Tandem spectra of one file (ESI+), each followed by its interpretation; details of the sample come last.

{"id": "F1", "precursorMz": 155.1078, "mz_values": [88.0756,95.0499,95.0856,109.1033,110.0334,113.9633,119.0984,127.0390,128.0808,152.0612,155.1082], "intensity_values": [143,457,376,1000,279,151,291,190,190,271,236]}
Tentative composition C9H15O2+. RT = 4.4 min

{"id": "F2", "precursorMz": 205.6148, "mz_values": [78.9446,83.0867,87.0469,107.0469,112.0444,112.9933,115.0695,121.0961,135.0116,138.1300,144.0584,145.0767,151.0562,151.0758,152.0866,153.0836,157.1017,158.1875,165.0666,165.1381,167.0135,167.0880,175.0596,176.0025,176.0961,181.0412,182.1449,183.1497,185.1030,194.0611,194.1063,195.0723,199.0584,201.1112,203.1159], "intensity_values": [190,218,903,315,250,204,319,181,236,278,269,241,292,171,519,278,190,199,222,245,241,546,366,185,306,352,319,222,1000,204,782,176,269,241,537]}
Not annotated. RT = 4.4 min

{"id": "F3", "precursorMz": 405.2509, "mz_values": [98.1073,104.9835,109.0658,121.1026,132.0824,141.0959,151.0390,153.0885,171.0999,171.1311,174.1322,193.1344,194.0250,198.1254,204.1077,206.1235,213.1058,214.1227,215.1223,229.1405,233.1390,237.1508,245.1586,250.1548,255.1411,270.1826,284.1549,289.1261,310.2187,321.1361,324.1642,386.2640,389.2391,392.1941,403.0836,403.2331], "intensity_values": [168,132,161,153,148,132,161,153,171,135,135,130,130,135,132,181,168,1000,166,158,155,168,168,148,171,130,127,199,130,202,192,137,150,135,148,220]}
Tentative composition C20H37O8+. A better scan would help confirm this. Some main peaks are unassigned, so the spectrum may be mixed. RT = 4.4 min

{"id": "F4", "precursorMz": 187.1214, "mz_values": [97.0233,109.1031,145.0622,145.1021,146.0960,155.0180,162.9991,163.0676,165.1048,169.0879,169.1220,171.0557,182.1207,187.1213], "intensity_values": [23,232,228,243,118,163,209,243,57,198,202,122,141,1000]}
Tentative composition C10H16N2Na+. This ion alone may not settle the call. Some main peaks are unassigned, so the spectrum may be mixed. RT = 4.5 min

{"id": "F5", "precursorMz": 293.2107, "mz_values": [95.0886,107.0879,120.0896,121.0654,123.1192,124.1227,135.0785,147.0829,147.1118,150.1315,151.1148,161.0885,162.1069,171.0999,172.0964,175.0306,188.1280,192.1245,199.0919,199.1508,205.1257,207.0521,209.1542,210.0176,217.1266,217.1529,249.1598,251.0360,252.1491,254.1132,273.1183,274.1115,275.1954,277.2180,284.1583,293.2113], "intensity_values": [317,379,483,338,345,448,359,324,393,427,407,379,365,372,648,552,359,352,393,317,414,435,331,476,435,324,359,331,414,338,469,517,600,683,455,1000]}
Tentative composition C18H29O3+. Some main peaks are unassigned, so the spectrum may be mixed. RT = 4.5 min

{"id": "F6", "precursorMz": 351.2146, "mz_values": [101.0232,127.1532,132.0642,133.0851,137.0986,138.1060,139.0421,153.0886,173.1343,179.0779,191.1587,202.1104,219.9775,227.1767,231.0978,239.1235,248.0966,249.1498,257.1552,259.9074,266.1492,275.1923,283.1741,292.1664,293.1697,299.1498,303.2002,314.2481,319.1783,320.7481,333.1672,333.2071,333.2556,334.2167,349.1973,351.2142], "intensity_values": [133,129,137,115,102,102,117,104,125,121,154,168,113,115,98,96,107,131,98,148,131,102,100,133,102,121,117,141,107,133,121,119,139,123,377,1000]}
By mass alone: 101.0232 C4H5O3+. RT = 4.5 min

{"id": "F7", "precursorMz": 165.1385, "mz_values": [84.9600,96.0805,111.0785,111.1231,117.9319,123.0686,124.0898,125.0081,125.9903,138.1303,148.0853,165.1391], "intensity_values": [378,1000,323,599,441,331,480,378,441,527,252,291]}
Tentative composition C10H17N2+. A better scan would help confirm this. Some main peaks are unassigned, so the spectrum may be mixed. RT = 4.5 min

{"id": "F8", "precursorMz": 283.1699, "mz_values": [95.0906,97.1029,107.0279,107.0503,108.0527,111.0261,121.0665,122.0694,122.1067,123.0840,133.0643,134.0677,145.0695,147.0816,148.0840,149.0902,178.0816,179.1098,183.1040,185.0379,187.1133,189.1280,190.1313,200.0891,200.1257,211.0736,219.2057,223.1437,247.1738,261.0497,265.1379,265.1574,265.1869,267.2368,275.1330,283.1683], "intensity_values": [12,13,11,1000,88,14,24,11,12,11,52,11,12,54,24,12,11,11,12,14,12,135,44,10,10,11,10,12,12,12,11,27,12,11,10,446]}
The ion is C19H23O2+. A better scan would help confirm this. RT = 4.5 min

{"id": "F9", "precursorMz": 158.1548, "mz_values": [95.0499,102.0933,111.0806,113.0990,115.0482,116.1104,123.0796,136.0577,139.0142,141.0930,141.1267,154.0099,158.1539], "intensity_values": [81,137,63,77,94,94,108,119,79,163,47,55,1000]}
Tentative composition C9H20NO+. A better scan would help confirm this. RT = 4.5 min

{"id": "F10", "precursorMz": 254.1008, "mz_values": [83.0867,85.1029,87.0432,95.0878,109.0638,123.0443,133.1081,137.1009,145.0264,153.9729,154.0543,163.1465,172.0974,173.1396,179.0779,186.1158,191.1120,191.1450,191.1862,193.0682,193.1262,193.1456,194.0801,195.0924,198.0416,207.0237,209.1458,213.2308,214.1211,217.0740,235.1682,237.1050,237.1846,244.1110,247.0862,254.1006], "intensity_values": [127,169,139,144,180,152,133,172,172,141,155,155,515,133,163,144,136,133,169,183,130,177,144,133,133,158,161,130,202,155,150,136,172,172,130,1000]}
Mass differences fit C2H4O2 to 194.0801. By mass alone: 172.0974 C8H14NO3+, 123.0443 C7H7O2+, 87.0432 C4H7O2+. RT = 4.5 min

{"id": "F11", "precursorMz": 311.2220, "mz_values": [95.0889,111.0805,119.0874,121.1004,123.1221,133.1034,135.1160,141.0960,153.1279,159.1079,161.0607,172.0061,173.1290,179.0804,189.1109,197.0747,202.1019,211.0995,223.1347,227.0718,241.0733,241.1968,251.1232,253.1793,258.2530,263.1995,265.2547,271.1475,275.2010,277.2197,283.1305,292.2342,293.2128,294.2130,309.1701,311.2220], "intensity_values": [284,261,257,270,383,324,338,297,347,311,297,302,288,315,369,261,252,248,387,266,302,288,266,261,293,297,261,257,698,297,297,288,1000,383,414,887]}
Ion C18H31O4+, likely [M+H]+ of C18H30O4; structure open. Some main peaks are unassigned, so the spectrum may be mixed. RT = 4.6 min

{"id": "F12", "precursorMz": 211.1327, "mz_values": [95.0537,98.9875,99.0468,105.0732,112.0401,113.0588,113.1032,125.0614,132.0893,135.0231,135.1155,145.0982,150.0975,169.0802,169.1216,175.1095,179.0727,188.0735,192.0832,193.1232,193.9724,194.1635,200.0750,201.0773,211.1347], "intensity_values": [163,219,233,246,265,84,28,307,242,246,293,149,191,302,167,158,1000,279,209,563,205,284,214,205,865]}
Mass differences fit C2H2O to 169.1216. RT = 4.6 min

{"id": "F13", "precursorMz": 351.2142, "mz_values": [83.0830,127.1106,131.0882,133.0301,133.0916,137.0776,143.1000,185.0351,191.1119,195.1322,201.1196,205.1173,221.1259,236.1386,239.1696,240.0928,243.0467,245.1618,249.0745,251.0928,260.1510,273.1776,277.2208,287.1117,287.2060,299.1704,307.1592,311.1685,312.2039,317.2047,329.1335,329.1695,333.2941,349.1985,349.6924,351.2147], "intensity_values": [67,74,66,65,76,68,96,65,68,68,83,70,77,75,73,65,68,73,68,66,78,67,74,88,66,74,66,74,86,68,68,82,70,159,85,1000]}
Tentative composition C18H32NaO5+. This ion alone may not settle the call. RT = 4.6 min

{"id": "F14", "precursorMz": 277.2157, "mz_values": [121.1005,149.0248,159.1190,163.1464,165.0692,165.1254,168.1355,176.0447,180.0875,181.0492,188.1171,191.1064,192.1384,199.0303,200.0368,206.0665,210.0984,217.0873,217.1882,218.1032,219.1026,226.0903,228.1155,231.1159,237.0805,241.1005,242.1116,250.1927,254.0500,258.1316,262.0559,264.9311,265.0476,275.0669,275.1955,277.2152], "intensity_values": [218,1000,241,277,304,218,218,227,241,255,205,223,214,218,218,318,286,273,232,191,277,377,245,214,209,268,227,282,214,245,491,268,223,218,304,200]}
Tentative composition C18H29O2+. A better scan would help confirm this. Some main peaks are unassigned, so the spectrum may be mixed. RT = 4.6 min

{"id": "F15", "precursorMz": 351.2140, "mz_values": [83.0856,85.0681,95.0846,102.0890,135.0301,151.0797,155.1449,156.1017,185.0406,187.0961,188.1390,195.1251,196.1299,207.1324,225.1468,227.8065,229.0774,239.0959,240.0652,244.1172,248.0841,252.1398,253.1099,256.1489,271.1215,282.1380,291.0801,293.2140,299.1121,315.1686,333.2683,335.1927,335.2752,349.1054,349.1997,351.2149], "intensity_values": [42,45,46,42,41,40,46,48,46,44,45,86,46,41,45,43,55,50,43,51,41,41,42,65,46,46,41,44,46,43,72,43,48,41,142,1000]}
Tentative composition C18H32NaO5+. This ion alone may not settle the call. RT = 4.6 min

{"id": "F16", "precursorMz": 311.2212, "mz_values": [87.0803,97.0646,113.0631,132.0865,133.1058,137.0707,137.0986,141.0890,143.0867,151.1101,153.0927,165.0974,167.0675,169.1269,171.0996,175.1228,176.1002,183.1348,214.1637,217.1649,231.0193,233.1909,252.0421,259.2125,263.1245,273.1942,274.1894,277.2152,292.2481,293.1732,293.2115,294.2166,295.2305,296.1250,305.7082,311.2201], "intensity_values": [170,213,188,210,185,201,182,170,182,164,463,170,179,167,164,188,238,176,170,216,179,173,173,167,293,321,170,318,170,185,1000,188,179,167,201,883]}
Tentative composition C18H31O4+. Some main peaks are unassigned, so the spectrum may be mixed. RT = 4.7 min

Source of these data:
Species: Homo sapiens
Instrument: maXis
Preparation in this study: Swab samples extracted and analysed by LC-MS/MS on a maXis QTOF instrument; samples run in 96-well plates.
Material: skin of right hand
Study: Amazon skin and environmental samples
Keywords: Amazon, skin, environment
